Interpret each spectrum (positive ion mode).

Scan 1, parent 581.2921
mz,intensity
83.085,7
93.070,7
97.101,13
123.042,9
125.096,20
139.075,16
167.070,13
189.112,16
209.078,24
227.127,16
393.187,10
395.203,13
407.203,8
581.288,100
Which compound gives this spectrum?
Small ions: 139.075 C8H11O2+, 125.096 C8H13O+, 97.101 C7H13+, 93.070 C7H9+, 83.085 C6H11+. Retention 5.3 min.

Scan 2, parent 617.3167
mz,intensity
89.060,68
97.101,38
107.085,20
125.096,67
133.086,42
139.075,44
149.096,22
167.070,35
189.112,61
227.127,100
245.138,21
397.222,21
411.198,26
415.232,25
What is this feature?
Tentative composition C30H49O13+. Retention 5.3 min.
Assigned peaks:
  m/z 89.060 C4H9O2+
  m/z 97.101 C7H13+
  m/z 107.085 C8H11+
  m/z 125.096 C8H13O+
  m/z 133.086 C6H13O3+
  m/z 139.075 C8H11O2+
  m/z 149.096 C10H13O+
  m/z 167.070 C9H11O3+
  m/z 189.112 C9H17O4+
  m/z 227.127 C12H19O4+
  m/z 245.138 C12H21O5+
  m/z 397.222 C21H33O7+
  m/z 415.232 C21H35O8+

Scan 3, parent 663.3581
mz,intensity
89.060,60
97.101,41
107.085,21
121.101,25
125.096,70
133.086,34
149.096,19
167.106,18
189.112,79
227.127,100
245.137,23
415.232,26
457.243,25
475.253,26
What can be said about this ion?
Tentative composition C32H55O14+. This scan alone may not settle the call. Retention 5.4 min.
Assigned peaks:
  m/z 89.060 C4H9O2+
  m/z 97.101 C7H13+
  m/z 107.085 C8H11+
  m/z 121.101 C9H13+
  m/z 125.096 C8H13O+
  m/z 133.086 C6H13O3+
  m/z 149.096 C10H13O+
  m/z 167.106 C10H15O2+
  m/z 189.112 C9H17O4+
  m/z 227.127 C12H19O4+
  m/z 245.137 C12H21O5+
  m/z 415.232 C21H35O8+
  m/z 457.243 C23H37O9+
  m/z 475.253 C23H39O10+

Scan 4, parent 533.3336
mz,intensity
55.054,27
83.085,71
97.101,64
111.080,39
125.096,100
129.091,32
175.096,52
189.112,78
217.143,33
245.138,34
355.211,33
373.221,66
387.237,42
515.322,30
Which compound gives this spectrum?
Tentative composition C27H49O10+. Retention 5.4 min.
Assigned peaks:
  m/z 55.054 C4H7+
  m/z 83.085 C6H11+
  m/z 97.101 C7H13+
  m/z 111.080 C7H11O+
  m/z 125.096 C8H13O+
  m/z 129.091 C7H13O2+
  m/z 175.096 C8H15O4+
  m/z 189.112 C9H17O4+
  m/z 217.143 C11H21O4+
  m/z 245.138 C12H21O5+
  m/z 355.211 C19H31O6+
  m/z 373.221 C19H33O7+
  m/z 387.237 C20H35O7+
  m/z 515.322 C27H47O9+

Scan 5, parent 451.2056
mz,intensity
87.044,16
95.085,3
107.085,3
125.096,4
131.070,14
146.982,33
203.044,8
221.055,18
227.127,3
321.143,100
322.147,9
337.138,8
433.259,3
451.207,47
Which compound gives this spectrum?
Ion C18H37NaO9P+, likely [M+Na]+ of C18H37O9P; structure open. This scan alone may not settle the call. Retention 5.4 min.
Structure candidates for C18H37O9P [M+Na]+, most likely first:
  4-[2-[bis(2-butoxyethoxy)phosphoryloxy]ethoxy]butanoic acid, CCCCOCCOP(=O)(OCCOCCCC)OCCOCCCC(=O)O, p=0.12
  something else, p=0.88
Assigned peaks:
  m/z 87.044 C4H7O2+
  m/z 125.096 C8H13O+
  m/z 131.070 C6H11O3+
  m/z 146.982 C2H5NaO4P+
  m/z 203.044 C6H13NaO4P+
  m/z 221.055 C6H15NaO5P+
  m/z 321.143 C12H27NaO6P+
  m/z 337.138 C12H27NaO7P+
  m/z 451.207 C18H37NaO9P+ (precursor)

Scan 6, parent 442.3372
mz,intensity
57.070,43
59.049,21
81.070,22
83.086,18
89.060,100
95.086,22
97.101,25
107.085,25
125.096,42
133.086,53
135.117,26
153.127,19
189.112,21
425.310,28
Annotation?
Tentative composition C21H48NO8+. Another ion of the same compound would help confirm this. Retention 5.4 min.
Assigned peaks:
  m/z 57.070 C4H9+
  m/z 59.049 C3H7O+
  m/z 81.070 C6H9+
  m/z 83.086 C6H11+
  m/z 89.060 C4H9O2+
  m/z 95.086 C7H11+
  m/z 97.101 C7H13+
  m/z 107.085 C8H11+
  m/z 125.096 C8H13O+
  m/z 133.086 C6H13O3+
  m/z 135.117 C10H15+
  m/z 153.127 C10H17O+
  m/z 189.112 C9H17O4+
  m/z 425.310 C21H45O8+

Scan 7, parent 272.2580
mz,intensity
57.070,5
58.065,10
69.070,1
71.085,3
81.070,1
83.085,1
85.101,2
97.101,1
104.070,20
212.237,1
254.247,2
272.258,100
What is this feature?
[M+H]+ of C16H33NO2; probably 2-(Dodecyldimethylammonio)acetate, CCCCCCCCCCCC[N+](C)(C)CC(=O)[O-] or a near isomer. Retention 5.4 min.
Structure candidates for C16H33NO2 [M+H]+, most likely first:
  2-(Dodecyldimethylammonio)acetate, CCCCCCCCCCCC[N+](C)(C)CC(=O)[O-], p=0.82
  something else, p=0.18
Assigned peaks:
  m/z 57.070 C4H9+
  m/z 58.065 C3H8N+
  m/z 71.085 C5H11+
  m/z 85.101 C6H13+
  m/z 104.070 C4H10NO2+
  m/z 254.247 C16H32NO+
  m/z 272.258 C16H34NO2+ (precursor)

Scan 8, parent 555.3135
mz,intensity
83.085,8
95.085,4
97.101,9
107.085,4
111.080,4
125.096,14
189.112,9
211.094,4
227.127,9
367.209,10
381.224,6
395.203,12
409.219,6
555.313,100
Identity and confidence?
Tentative composition C27H48NaO10+. Retention 5.4 min.
Assigned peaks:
  m/z 83.085 C6H11+
  m/z 95.085 C7H11+
  m/z 97.101 C7H13+
  m/z 107.085 C8H11+
  m/z 111.080 C7H11O+
  m/z 125.096 C8H13O+
  m/z 189.112 C9H17O4+
  m/z 211.094 C9H16NaO4+
  m/z 227.127 C12H19O4+
  m/z 367.209 C18H32NaO6+
  m/z 381.224 C19H34NaO6+
  m/z 395.203 C19H32NaO7+
  m/z 409.219 C20H34NaO7+
  m/z 555.313 C27H48NaO10+ (precursor)

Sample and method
Source given for the study: built environment
Mass spectrometer: Q Exactive
Preparation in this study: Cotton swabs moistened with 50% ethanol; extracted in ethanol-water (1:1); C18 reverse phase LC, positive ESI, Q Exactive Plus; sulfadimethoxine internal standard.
Extract: 50% ethanol
Method: C18 positive ESI Q Exactive Plus
Setting: research building
Surface location: floor_Lab
Material: linoleum surface swab
Data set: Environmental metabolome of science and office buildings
